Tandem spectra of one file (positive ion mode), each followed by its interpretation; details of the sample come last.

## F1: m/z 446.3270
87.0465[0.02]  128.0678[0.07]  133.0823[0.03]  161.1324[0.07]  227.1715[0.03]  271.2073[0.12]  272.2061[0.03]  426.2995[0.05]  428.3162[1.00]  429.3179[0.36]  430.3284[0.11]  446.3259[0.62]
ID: The ion is C27H44NO4+. A better scan would help confirm this. Confidence 0.95. Observed at 3.9 min.

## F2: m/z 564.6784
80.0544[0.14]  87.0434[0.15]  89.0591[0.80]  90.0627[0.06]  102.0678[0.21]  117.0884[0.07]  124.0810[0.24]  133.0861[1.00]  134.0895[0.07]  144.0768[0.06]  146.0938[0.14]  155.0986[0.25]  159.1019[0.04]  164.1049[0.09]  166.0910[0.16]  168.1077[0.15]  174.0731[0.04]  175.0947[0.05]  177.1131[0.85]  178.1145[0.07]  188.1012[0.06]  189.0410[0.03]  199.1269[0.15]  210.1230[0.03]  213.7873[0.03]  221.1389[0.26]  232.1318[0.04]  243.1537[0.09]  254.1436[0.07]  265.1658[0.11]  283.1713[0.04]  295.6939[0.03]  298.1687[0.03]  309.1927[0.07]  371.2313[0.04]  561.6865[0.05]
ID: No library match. No confident formula. By mass alone: 144.0768 C5H10N3O2+, 133.0861 C6H13O3+, 87.0434 C4H7O2+. Possible markers: 133.0861 (polyethylene glycol unit). Observed at 3.9 min.

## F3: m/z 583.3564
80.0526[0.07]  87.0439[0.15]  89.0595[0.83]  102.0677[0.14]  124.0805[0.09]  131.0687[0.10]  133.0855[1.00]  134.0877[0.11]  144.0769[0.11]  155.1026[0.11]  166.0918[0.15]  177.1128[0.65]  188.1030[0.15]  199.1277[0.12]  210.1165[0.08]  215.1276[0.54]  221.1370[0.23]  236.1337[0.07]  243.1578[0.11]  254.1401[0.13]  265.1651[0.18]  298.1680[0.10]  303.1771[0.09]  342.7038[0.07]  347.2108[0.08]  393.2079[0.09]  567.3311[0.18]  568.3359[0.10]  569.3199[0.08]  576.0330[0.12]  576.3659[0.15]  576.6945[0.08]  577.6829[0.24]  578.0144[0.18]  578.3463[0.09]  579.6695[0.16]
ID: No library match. No confident formula. By mass alone: 133.0855 C6H13O3+, 89.0595 C4H9O2+, 87.0439 C4H7O2+. Possible markers: 133.0855 (polyethylene glycol unit), 89.0595 (polyethylene glycol unit). Observed at 3.9 min.

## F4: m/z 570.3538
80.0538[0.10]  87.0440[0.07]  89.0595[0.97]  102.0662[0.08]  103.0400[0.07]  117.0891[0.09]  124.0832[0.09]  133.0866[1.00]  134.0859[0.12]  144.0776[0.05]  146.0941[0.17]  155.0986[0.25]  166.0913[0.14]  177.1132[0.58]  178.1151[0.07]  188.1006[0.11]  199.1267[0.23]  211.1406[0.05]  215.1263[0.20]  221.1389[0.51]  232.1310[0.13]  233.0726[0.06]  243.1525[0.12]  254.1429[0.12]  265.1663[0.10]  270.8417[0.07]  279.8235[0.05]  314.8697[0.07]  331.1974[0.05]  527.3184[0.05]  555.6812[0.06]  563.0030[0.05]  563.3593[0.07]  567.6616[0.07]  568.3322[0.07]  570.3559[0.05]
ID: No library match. No confident formula. By mass alone: 102.0662 C3H8N3O+, 89.0595 C4H9O2+, 87.0440 C4H7O2+. Possible markers: 89.0595 (polyethylene glycol unit). Observed at 3.9 min.

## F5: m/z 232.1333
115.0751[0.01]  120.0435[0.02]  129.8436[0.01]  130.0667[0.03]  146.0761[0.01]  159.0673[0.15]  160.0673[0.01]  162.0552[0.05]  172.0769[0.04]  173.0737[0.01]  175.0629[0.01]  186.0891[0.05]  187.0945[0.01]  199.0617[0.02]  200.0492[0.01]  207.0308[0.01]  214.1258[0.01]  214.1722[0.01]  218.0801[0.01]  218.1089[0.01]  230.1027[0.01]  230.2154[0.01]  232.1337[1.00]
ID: Ion C14H18NO2+, likely [M+H]+ of C14H17NO2; structure open. A better scan would help confirm this. Confidence 0.86. Observed at 3.9 min.

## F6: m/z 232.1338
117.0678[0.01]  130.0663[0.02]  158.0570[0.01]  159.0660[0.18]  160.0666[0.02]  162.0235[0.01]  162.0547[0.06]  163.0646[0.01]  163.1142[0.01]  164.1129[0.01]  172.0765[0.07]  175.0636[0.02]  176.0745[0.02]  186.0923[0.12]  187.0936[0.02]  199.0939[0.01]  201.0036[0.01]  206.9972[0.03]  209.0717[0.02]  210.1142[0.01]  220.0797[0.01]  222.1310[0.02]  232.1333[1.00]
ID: The ion is C14H18NO2+. A better scan would help confirm this. Observed at 4.0 min.

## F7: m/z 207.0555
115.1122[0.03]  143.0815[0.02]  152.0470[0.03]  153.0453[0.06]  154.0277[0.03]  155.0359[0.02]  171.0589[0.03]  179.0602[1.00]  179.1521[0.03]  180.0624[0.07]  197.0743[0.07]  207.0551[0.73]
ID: The ion is C13H7N2O+. A better scan would help confirm this. Confidence 0.98. Observed at 4.0 min.

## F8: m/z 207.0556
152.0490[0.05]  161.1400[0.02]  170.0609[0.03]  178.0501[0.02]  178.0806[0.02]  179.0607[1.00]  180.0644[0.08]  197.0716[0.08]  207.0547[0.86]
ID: The ion is C13H7N2O+. A better scan would help confirm this. Confidence 0.98. Observed at 4.0 min.

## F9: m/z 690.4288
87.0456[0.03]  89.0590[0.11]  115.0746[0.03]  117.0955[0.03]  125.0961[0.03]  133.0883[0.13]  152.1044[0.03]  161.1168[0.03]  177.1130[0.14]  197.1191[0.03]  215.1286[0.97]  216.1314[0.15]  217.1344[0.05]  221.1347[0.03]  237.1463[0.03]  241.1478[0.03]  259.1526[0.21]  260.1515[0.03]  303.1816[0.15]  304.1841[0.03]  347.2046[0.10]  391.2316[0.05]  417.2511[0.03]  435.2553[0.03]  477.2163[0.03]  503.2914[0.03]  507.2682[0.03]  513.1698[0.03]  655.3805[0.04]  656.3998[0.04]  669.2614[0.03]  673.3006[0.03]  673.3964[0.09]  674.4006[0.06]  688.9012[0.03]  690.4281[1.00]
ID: Tentative composition C31H64NO15+. Another ion of the same compound would help confirm this. Observed at 4.0 min.

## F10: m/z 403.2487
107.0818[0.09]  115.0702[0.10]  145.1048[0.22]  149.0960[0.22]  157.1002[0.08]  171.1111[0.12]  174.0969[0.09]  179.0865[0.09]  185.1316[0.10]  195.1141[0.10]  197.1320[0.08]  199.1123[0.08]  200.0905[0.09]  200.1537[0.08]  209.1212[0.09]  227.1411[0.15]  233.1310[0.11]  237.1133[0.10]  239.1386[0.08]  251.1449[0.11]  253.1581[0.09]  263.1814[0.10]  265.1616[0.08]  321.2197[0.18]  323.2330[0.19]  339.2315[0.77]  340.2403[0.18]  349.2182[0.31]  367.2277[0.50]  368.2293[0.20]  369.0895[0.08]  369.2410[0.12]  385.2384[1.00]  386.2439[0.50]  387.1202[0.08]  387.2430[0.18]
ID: The ion is C24H35O5+. Observed at 4.0 min.

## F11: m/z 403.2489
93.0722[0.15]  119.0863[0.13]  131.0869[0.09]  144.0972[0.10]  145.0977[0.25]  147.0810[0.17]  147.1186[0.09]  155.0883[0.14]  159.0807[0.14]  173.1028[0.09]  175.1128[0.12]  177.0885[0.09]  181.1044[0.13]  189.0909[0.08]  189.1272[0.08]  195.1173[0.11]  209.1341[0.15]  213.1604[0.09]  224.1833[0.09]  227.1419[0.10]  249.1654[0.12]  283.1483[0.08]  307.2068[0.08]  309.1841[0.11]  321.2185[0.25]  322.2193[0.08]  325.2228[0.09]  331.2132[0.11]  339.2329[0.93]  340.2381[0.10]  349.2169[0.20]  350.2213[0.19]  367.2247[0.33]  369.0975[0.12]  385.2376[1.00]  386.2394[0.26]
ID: The ion is C24H35O5+. Observed at 4.0 min.

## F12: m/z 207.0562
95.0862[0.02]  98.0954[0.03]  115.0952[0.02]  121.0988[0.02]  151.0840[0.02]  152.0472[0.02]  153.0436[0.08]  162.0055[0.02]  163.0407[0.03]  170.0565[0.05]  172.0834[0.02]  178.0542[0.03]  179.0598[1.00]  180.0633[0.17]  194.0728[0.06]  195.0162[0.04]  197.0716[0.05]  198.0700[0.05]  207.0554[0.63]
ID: Tentative composition C13H7N2O+. A better scan would help confirm this. Confidence 0.83. Observed at 4.0 min.
Ranked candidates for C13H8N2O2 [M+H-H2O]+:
phenazine-1-carboxylic acid, O=C(O)c1cccc2nc3ccccc3nc12 0.30
none of these 0.70

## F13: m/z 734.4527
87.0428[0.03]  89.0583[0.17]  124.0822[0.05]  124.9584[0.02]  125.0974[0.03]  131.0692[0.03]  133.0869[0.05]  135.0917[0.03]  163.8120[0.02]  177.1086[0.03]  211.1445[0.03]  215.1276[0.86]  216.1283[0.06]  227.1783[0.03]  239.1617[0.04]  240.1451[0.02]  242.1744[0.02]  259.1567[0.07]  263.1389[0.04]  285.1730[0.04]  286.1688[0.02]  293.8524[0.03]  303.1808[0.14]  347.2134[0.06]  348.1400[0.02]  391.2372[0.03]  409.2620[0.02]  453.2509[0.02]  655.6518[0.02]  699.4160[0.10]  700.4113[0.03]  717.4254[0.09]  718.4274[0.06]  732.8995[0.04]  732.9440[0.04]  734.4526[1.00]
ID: Ion C33H68NO16+, likely [M+NH4]+ of C33H64O16; structure open. A better scan would help confirm this. Confidence 0.80. Observed at 4.0 min.

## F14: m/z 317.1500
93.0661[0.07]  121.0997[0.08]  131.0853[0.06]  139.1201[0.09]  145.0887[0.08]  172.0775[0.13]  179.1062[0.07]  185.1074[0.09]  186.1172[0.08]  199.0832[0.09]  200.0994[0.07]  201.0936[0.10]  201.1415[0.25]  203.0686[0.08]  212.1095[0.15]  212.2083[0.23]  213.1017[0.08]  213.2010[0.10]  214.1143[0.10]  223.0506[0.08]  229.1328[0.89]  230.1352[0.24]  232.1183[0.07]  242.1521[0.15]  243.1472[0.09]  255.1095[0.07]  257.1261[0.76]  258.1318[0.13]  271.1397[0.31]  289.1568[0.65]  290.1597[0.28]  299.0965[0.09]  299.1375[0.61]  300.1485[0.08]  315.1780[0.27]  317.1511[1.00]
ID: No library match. No confident formula. Precursor loses H2O to 299.1375, C5H8O4 to 185.1074. By mass alone: 131.0853 C10H11+. Observed at 4.0 min.

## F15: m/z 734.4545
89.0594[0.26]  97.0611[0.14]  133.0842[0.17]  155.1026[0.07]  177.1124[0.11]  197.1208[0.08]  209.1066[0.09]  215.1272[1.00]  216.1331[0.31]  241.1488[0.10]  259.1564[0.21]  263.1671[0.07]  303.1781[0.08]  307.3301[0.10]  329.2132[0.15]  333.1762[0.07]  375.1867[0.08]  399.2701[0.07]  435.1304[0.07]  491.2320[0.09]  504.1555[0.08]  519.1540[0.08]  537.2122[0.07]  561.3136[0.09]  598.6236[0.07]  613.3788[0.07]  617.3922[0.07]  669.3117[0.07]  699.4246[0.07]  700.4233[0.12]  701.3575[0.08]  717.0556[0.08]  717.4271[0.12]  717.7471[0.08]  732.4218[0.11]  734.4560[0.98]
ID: The ion is C33H68NO16+. A better scan would help confirm this. Confidence 0.93. Observed at 4.1 min.

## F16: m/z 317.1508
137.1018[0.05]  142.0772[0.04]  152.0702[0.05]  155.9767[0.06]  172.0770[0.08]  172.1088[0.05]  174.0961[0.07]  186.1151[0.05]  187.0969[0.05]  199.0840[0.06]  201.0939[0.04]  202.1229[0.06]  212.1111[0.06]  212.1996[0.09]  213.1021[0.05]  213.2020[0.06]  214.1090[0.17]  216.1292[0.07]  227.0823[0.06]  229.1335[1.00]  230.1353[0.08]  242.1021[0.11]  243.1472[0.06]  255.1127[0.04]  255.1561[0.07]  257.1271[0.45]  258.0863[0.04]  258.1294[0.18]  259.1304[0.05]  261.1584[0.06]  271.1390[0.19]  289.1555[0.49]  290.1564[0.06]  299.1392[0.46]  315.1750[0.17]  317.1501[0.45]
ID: Tentative composition C17H21N2O4+. Confidence 0.63. Observed at 4.1 min.

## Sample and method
Organism or sample type: Homo sapiens
Mass spectrometer: maXis
Study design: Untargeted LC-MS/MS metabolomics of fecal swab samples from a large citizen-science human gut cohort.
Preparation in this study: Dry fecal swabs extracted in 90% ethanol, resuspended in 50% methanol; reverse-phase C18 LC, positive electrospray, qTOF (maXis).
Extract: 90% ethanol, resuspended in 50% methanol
Material: feces
Dataset: AmericanGut3K dataset
